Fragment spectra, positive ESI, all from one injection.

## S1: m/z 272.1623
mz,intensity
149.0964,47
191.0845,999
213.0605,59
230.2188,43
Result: Candidate ion formulas, none certain: C17H22NO2+ (score 0.38, explains 43%). Eluted at 21.5 min.

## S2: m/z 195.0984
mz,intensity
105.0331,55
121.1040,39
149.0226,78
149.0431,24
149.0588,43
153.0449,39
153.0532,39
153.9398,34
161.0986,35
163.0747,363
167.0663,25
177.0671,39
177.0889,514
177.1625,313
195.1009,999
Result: Tentative composition C11H15O3+. Eluted at 21.6 min.

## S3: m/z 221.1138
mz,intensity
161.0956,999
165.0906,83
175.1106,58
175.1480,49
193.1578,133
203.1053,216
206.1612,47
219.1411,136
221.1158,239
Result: C13H17O3+; most likely C13H16O3 as [M+H]+. No structure assigned. Eluted at 21.8 min.
Peak formulas, by exact mass: 161.0956 C11H13O+ (C2H4O2 lost) | 165.0906 C10H13O2+ (C3H4O lost) | 175.1106 C12H15O+ (CH2O2 lost) | 203.1053 C13H15O2+ (H2O lost) | 221.1158 precursor

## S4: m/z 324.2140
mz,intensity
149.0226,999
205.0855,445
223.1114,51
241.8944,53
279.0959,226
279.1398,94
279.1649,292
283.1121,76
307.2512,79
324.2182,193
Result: C18H30NO4+; most likely C18H26O4 as [M+NH4]+. No structure assigned. Class: Benzene and substituted derivatives. A better scan would help confirm this. Eluted at 22.2 min.
Peak formulas, by exact mass: 149.0226 C8H5O3+ | 324.2182 precursor

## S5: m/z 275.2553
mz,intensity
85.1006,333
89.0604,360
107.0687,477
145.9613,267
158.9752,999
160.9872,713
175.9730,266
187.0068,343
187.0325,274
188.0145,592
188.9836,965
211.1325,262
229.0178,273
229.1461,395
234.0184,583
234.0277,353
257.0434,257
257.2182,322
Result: Fragments with one fitting formula: 107.0687 C4H11O3+, 85.1006 C6H13+. Eluted at 22.4 min.

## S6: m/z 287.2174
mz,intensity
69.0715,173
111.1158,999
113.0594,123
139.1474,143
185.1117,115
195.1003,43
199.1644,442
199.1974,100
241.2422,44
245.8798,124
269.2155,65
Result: Fragments with one fitting formula: 139.1474 C10H19+, 111.1158 C8H15+, 69.0715 C5H9+. Eluted at 22.6 min.

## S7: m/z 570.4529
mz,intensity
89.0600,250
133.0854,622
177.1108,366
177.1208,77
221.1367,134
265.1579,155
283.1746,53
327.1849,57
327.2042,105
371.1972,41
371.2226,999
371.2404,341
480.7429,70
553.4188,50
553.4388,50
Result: Ion formula C29H64NO9+; adduct and structure open. A better scan would help confirm this. Eluted at 22.7 min.

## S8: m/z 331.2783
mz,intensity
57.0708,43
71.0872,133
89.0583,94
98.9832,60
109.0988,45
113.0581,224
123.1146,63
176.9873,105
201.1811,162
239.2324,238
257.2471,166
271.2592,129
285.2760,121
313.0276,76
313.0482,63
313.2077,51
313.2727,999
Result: Losses from the precursor: CH2O2 to 285.2760, C2H4O2 to 271.2592. Fragments with one fitting formula: 89.0583 C4H9O2+, 71.0872 C5H11+. Eluted at 23.4 min.

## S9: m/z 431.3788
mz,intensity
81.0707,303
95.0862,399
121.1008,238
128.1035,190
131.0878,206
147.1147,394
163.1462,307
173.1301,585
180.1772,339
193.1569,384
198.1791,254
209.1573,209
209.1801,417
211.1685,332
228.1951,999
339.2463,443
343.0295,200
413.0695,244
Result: Fragments with one fitting formula: 95.0862 C7H11+, 81.0707 C6H9+. Eluted at 24.4 min.

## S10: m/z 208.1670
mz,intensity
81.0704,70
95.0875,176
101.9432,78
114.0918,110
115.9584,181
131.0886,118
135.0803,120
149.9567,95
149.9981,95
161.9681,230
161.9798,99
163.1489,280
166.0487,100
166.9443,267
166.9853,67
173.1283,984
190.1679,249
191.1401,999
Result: Ion formula C13H22NO+; adduct and structure open. A better scan would help confirm this. Eluted at 24.5 min.

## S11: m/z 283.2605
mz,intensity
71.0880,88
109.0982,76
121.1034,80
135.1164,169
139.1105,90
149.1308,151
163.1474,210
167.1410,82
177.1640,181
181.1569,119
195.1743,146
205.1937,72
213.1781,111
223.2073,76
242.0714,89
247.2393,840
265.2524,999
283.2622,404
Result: Ion formula C18H35O2+; adduct and structure open. A better scan would help confirm this. Eluted at 24.6 min.

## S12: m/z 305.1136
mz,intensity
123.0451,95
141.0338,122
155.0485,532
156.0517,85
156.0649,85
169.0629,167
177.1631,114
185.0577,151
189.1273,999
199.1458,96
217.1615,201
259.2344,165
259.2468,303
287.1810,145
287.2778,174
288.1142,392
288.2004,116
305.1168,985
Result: Candidate ion formulas, none certain: C15H17N2O5+ (score 0.30, explains 55%). Eluted at 25.4 min.

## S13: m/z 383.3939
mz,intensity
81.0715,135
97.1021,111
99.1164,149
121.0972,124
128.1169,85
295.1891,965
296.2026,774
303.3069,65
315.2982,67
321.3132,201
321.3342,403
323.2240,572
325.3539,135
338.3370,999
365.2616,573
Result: Losses from the precursor: C2H7N to 338.3370. Fragments with one fitting formula: 128.1169 C6H14N3+, 99.1164 C7H15+, 97.1021 C7H13+, 81.0715 C6H9+. Eluted at 25.7 min.

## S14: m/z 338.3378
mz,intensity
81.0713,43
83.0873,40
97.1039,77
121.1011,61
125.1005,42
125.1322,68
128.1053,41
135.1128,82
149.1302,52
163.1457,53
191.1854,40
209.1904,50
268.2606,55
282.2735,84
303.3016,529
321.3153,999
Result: Ion formula C22H44NO+; adduct and structure open. A better scan would help confirm this. Eluted at 25.7 min.
Peak formulas, by exact mass: 81.0713 C6H9+ | 83.0873 C6H11+ | 121.1011 C9H13+ | 125.1322 C9H17+ | 209.1904 C14H25O+ | 321.3153 C22H41O+ (NH3 lost)

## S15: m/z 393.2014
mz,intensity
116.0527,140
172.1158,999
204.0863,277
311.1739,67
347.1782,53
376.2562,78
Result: C18H37N2OS3+; most likely C18H36N2OS3 as [M+H]+. No structure assigned. Eluted at 26.0 min.
Structure candidates for C18H36N2OS3 [M+H]+, most likely first: CCCCN(CCCC)C(=O)SSC(=S)N(CCCC)CCCC (in silico), p=0.10 | CCCCN(CCCC)C(=S)S(=O)C(=S)N(CCCC)CCCC (in silico), p=0.05 | not listed, p=0.85
Peak formulas, by exact mass: 116.0527 C5H10NS+ | 172.1158 C9H18NS+

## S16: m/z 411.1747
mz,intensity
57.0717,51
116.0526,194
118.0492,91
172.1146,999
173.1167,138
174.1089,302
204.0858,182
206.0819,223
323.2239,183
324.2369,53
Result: Fragments with one fitting formula: 118.0492 C4H8NO3+, 57.0717 C4H9+. Eluted at 26.8 min.

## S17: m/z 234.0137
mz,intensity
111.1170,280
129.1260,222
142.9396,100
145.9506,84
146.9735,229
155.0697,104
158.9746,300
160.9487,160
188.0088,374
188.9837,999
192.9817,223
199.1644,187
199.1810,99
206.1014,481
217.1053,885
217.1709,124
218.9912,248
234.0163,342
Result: Losses from the precursor: CH2O2 to 188.0088. Eluted at 27.0 min.

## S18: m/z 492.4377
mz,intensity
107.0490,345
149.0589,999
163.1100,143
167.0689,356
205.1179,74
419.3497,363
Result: [M+NH4]+ of C31H54O3; a weak lead is octadecyl 3-(3-tert-butyl-4-hydroxyphenyl)propanoate, CCCCCCCCCCCCCCCCCCOC(=O)CCc1ccc(O)c(C(C)(C)C)c1 or something close to it. Eluted at 28.3 min.
Structure candidates for C31H54O3 [M+NH4]+, most likely first: octadecyl 3-(3-tert-butyl-4-hydroxyphenyl)propanoate, CCCCCCCCCCCCCCCCCCOC(=O)CCc1ccc(O)c(C(C)(C)C)c1, p=0.70 | tetradecyl 3-(3,5-ditert-butyl-4-hydroxyphenyl)propanoate, CCCCCCCCCCCCCCOC(=O)CCc1cc(C(C)(C)C)c(O)c(C(C)(C)C)c1, p=0.04 | not listed, p=0.26
Peak formulas, by exact mass: 107.0490 C7H7O+ | 149.0589 C9H9O2+ | 167.0689 C9H11O3+ | 419.3497 C27H47O3+ (C4H11N lost)

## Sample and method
Instrument: TripleTOF 5600
Method: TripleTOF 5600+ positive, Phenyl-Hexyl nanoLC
Run type: blank
Dataset: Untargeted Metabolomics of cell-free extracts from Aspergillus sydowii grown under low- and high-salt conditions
